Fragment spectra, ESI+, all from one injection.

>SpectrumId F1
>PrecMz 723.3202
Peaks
1. 723.319=100 (C37H42F2N8NaO4+ (precursor))
2. 622.047=2
3. 445.212=7
4. 314.106=2
5. 310.181=3
6. 244.092=2
7. 240.133=3
8. 235.106=6
9. 207.113=20
10. 201.086=2
11. 184.076=2
12. 173.096=3
13. 159.091=10
14. 157.131=2
15. 144.079=2
16. 136.074=5
17. 132.083=2 (C6H11FNO+)
18. 130.065=3
19. 129.103=4 (C6H13N2O+)
20. 121.090=2
21. 120.080=10
22. 110.065=2
$$$$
Tentatively Posaconazole, CCC(C(C)O)n1ncn(-c2ccc(N3CCN(c4ccc(OCC5COC(Cn6cncn6)(c6ccc(F)cc6F)C5)cc4)CC3)cc2)c1=O (C37H42F2N8O4, [M+Na]+). This ion alone may not settle the call. RT 5.6 min.

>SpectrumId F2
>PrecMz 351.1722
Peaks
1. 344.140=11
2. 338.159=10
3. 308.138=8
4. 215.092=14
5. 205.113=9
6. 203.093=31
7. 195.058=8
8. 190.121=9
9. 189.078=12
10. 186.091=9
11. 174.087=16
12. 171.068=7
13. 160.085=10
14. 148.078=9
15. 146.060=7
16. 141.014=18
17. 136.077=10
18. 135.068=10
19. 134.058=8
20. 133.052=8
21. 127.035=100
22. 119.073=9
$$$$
Unassigned. RT 5.6 min.

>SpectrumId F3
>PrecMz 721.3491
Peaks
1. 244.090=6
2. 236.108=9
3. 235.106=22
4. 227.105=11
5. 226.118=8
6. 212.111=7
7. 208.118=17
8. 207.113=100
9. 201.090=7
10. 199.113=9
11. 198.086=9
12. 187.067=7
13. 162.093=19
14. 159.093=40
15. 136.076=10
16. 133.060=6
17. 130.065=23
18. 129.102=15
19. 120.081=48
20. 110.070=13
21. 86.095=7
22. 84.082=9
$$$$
Low-mass fragments fit 86.095 C5H12N+, 84.082 C5H10N+. RT 5.3 min.

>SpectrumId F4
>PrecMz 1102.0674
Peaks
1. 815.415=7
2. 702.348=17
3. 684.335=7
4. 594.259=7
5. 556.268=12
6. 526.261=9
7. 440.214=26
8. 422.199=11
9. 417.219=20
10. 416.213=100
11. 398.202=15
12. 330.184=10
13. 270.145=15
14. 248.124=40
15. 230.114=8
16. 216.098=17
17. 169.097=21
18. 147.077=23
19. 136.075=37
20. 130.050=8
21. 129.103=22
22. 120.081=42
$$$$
No confident match or formula. RT 5.5 min.

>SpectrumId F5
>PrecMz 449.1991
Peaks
1. 239.127=17
2. 238.123=100 (C16H16NO+ (*CCC(C(N)=O)(c1ccccc1)c1ccccc1))
3. 211.097=4
4. 210.092=15 (C14H12NO+ (*C(C(N)=O)(c1ccccc1)c1ccccc1))
5. 182.097=10 (C13H12N+)
$$$$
[M+H]+ of C27H29ClN2O2, probably NC(=O)C(CCN1CCC(O)(c2ccc(Cl)cc2)CC1)(c1ccccc1)c1ccccc1. RT 4.6 min.
Candidates for C27H29ClN2O2 [M+H]+, with the chance of each: NC(=O)C(CCN1CCC(O)(c2ccc(Cl)cc2)CC1)(c1ccccc1)c1ccccc1, p=0.79; not listed, p=0.21

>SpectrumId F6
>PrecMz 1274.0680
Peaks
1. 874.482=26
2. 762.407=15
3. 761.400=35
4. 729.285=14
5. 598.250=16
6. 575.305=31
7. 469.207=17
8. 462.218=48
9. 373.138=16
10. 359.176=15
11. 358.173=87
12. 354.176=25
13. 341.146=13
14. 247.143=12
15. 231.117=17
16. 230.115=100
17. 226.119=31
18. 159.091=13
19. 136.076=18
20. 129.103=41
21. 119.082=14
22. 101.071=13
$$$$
Low-mass fragments fit 101.071 C4H9N2O+. RT 5.2 min.

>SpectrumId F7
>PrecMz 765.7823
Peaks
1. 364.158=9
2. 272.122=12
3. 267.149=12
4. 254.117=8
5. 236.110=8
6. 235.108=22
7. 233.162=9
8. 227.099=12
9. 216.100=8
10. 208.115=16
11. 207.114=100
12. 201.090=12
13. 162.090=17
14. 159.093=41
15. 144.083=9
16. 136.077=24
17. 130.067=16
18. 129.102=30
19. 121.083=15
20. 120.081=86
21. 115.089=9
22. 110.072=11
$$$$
Low-mass fragments fit 115.089 C5H11N2O+. RT 5.0 min.

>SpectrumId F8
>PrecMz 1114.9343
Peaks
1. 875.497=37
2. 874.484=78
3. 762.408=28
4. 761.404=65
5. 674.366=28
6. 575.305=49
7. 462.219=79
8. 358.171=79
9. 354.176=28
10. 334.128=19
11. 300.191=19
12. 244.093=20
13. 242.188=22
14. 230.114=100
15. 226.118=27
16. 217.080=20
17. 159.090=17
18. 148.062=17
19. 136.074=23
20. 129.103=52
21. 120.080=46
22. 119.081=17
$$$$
Low-mass fragments fit 119.081 C4H11N2O2+. RT 5.2 min.

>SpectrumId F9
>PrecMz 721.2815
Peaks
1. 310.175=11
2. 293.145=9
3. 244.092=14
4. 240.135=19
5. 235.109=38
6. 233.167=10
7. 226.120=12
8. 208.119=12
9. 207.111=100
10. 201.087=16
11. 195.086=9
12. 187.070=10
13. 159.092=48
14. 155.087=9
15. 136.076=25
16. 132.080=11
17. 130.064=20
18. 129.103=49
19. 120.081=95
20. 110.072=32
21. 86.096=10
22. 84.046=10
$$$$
Low-mass fragments fit 86.096 C5H12N+, 84.046 C4H6NO+. RT 5.1 min.

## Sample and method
Source: Homo sapiens
Instrument: maXis
Study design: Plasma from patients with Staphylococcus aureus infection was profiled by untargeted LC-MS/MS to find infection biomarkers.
Material: plasma
Project: S aureus infection biomarkers
Keywords: GNPS, Metabolomics, plasma, human
